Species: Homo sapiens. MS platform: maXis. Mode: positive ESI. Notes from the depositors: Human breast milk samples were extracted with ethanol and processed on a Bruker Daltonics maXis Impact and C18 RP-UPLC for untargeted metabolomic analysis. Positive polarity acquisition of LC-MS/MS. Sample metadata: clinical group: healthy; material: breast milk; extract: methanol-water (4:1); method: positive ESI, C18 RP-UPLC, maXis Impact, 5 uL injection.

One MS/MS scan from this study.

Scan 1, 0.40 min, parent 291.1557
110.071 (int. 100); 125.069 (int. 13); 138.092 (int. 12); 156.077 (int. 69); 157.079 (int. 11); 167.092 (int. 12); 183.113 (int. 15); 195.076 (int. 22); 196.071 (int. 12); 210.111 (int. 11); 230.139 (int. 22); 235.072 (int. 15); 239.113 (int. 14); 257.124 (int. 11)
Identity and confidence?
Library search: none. Formula: undetermined. Low-mass fragments fit 156.077 C6H10N3O2+, 138.092 C8H12NO+, 110.071 C5H8N3+. Commonly read as 110.071 (histidine immonium), though other structures fit.
